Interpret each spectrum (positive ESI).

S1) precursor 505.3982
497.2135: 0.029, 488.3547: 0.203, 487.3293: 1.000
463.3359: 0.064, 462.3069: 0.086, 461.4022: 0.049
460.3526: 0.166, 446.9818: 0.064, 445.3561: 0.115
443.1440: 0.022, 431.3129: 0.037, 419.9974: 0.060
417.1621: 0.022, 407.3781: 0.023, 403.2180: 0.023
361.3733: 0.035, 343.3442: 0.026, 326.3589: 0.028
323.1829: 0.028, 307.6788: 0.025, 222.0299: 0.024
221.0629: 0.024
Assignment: Ion formula probably C30H53N2O4+. This scan alone may not settle the call. It comes off at 42.7 min.

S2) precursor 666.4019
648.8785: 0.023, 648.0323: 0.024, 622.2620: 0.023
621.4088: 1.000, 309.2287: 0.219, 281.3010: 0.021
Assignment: Ranked ion formulas (unconfirmed): C32H60NO13+ (score 0.25, explains 62%). It comes off at 42.7 min.

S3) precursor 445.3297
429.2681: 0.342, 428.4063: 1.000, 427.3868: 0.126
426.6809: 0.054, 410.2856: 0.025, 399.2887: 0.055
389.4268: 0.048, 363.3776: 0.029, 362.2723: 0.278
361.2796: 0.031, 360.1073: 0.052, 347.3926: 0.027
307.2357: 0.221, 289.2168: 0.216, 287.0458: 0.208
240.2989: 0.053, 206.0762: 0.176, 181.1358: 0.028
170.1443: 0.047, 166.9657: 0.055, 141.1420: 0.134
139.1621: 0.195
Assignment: Ion formula probably C28H45O4+. This scan alone may not settle the call. Some main peaks are unassigned, so the spectrum may be mixed. It comes off at 42.7 min.

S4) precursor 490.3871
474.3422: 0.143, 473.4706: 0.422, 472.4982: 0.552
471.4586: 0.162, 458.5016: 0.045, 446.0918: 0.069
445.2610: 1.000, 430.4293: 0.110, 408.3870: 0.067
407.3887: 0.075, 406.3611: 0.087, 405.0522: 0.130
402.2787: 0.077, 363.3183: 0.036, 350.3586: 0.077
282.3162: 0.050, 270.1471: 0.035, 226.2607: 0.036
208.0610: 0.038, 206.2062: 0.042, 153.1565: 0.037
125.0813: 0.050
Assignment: Ion formula probably C30H52NO4+. Some main peaks are unassigned, so the spectrum may be mixed. It comes off at 42.7 min.

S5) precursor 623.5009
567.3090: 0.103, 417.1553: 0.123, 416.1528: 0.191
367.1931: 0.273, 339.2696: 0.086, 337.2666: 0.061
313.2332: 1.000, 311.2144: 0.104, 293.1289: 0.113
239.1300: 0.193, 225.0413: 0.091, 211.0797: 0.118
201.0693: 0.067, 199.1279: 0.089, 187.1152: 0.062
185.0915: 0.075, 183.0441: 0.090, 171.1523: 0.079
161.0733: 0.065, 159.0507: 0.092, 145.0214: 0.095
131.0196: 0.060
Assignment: Ion formula C41H67O4+; adduct and structure open. This scan alone may not settle the call. It comes off at 42.8 min.

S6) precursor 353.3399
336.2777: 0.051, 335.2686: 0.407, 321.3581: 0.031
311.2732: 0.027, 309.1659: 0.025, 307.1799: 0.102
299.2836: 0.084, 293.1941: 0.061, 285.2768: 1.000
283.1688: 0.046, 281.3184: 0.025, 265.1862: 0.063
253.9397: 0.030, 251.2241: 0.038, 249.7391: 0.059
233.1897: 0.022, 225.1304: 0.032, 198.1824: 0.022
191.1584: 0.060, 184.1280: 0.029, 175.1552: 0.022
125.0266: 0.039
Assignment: Ion formula probably C23H45O2+. It comes off at 42.8 min.

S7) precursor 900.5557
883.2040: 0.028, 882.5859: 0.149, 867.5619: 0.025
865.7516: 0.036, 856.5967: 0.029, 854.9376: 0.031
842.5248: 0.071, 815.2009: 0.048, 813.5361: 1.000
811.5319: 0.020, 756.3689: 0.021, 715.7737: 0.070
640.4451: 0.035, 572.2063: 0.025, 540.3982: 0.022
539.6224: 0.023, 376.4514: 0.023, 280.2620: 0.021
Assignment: Ion formula C47H83NO13P+; adduct and structure open. This ion alone may not settle the call. It comes off at 42.8 min.

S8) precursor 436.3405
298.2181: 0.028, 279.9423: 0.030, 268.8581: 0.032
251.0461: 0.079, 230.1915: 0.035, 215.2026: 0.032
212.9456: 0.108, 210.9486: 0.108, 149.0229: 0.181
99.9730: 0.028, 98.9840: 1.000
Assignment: Ion formula probably C26H46NO4+. Some main peaks are unassigned, so the spectrum may be mixed. It comes off at 42.8 min.

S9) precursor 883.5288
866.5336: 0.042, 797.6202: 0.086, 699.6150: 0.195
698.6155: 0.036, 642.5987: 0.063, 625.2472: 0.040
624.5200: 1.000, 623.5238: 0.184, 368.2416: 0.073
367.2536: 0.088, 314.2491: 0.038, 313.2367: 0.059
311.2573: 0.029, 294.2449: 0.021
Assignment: Probably PI 38:6, C47H79O13P, as [M+H]+. This scan alone may not settle the call. Confidence 0.90. It comes off at 42.9 min.
Assigned peaks: 623.5238 C38H71O6+; 313.2367 C18H33O4+

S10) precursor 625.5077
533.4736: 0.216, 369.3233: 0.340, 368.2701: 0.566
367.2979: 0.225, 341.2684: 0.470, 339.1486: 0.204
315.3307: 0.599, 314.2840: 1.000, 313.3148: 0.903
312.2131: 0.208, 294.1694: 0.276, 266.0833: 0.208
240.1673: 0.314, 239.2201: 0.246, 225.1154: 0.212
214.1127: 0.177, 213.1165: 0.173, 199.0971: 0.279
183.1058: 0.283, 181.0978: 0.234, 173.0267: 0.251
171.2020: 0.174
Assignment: Ion formula probably C41H67O4+. The selected precursor is its M+2 isotope peak. It comes off at 43.0 min.

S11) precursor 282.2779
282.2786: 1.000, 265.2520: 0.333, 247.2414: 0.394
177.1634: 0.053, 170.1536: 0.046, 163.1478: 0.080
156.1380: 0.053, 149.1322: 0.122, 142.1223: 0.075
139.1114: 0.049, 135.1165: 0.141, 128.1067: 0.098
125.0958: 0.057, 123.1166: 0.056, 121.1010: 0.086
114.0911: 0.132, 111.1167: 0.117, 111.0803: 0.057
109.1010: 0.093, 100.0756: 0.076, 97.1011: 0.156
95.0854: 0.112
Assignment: Tentatively the lipid FA 18:1 amide (C18H35NO, [M+H]+). Confidence 0.50. It comes off at 43.1 min.
Assigned peaks: 282.2786 C18H36NO+ precursor; 265.2520 C18H33O+ (NH3 lost); 247.2414 C18H31+ (H2O + NH3 lost); 170.1536 C10H20NO+; 156.1380 C9H18NO+; 149.1322 C11H17+; 142.1223 C8H16NO+; 139.1114 C9H15O+; 135.1165 C10H15+; 128.1067 C7H14NO+; 125.0958 C8H13O+; 123.1166 C9H15+; 121.1010 C9H13+; 114.0911 C6H12NO+; 111.1167 C8H15+; 111.0803 C7H11O+; 109.1010 C8H13+; 100.0756 C5H10NO+; 97.1011 C7H13+; 95.0854 C7H11+

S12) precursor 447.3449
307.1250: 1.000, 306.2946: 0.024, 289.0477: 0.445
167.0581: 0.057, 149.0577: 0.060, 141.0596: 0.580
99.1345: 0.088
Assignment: Ion formula probably C28H47O4+. This scan alone may not settle the call. Some main peaks are unassigned, so the spectrum may be mixed. It comes off at 43.1 min.

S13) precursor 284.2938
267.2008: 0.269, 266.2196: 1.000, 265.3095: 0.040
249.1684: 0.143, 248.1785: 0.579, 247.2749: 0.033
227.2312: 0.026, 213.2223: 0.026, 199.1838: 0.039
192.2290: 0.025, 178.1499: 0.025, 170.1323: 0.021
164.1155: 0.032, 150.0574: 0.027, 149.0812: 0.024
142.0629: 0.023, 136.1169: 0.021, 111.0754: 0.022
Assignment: Ion formula probably C18H38NO+. Some main peaks are unassigned, so the spectrum may be mixed. It comes off at 43.1 min.

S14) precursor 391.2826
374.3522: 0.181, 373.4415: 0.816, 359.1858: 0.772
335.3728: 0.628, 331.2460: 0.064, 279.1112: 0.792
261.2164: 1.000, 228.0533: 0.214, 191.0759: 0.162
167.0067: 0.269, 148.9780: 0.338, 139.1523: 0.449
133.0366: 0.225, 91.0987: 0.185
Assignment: Ion formula probably C24H39O4+. This scan alone may not settle the call. It comes off at 43.2 min.

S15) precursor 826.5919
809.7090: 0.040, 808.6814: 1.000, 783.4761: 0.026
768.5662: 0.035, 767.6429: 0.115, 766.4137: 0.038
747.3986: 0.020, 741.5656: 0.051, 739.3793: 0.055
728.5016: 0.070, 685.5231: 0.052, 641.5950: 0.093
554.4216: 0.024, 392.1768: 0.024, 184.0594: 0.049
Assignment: Ion formula probably C46H85NO9P+. This scan alone may not settle the call. Some main peaks are unassigned, so the spectrum may be mixed. It comes off at 43.3 min.

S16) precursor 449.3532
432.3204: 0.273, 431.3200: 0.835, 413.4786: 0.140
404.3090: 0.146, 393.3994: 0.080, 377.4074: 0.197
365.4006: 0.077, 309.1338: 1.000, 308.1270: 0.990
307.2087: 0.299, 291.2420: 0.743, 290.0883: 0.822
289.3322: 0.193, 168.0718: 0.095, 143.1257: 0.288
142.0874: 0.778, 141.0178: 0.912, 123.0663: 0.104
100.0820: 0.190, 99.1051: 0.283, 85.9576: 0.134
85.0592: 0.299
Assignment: Fragments with one fitting formula: 123.0663 C5H7N4+. It comes off at 43.5 min.

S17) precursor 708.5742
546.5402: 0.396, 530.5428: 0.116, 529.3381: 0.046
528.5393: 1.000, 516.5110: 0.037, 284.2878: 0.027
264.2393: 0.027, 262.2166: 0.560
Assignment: Ion formula probably C42H78NO7+. This scan alone may not settle the call. It comes off at 43.6 min.

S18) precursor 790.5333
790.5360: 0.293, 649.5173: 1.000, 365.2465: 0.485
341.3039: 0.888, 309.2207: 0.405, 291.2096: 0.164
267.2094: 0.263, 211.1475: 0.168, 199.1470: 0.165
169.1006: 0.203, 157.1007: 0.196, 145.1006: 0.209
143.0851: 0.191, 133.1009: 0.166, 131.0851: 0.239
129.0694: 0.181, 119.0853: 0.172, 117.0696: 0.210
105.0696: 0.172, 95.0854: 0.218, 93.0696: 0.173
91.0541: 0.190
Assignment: Ion formula probably C45H77NO8P+. Confidence 0.86. It comes off at 43.7 min.
Assigned peaks: 790.5360 C45H77NO8P+ precursor; 649.5173 C43H69O4+; 365.2465 C25H33O2+; 341.3039 C21H41O3+; 309.2207 C22H29O+; 291.2096 C22H27+; 267.2094 C20H27+; 211.1475 C16H19+; 199.1470 C15H19+; 169.1006 C13H13+; 157.1007 C12H13+; 145.1006 C11H13+; 143.0851 C11H11+; 133.1009 C10H13+; 131.0851 C10H11+; 129.0694 C10H9+; 119.0853 C9H11+; 117.0696 C9H9+; 105.0696 C8H9+; 95.0854 C7H11+; 93.0696 C7H9+; 91.0541 C7H7+

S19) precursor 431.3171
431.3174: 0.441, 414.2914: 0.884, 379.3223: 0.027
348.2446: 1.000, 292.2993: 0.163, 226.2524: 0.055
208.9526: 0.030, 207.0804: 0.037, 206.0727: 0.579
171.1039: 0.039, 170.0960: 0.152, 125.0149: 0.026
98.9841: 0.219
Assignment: Losses from the precursor: NH3 to 414.2914. Fragments with one fitting formula: 170.0960 C12H12N+. Ranked ion formulas (unconfirmed): C27H44ClN2+ (score 0.35, explains 86%). It comes off at 43.7 min.

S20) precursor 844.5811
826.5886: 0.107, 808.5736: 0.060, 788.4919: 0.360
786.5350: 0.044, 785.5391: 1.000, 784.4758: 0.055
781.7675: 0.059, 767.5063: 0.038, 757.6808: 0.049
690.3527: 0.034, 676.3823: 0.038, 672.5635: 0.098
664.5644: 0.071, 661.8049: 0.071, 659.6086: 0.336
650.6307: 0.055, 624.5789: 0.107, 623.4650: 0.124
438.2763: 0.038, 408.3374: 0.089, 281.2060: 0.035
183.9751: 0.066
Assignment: Ion formula probably C49H83NO8P+. This scan alone may not settle the call. It comes off at 43.8 min.

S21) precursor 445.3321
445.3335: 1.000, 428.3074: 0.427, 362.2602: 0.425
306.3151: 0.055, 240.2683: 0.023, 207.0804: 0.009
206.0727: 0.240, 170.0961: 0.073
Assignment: Losses from the precursor: NH3 to 428.3074. Ranked ion formulas (unconfirmed): C28H46ClN2+ (score 0.62, explains 97%). If right, neutral C28H45ClN2, [M+H]+. Under C28H46ClN2+: fragment formulas: 428.3074 C28H43ClN+, 362.2602 C23H37ClN+, 306.3151 C21H40N+, 240.2683 C16H34N+, 206.0727 C12H13ClN+, 170.0961 C12H12N+. It comes off at 43.9 min.

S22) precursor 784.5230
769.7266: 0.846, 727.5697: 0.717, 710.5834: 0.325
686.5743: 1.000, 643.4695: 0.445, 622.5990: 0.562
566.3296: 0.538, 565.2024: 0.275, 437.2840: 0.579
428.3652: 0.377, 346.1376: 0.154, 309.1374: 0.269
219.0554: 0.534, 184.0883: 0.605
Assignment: Ion formula probably C48H70N3O6+. This ion alone may not settle the call. It comes off at 43.9 min.

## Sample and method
Source: Mus musculus
Mass spectrometer: LTQ Orbitrap Velos
This injection: material: brain cortex; treatment: West Nile virus E218A mutant; strain: C57BL/6J; time: 4 days; method: LC-MS/MS lipidomics, positive mode, C18 150 mm; extract: MPLEx chloroform/methanol, lipid phase
Project: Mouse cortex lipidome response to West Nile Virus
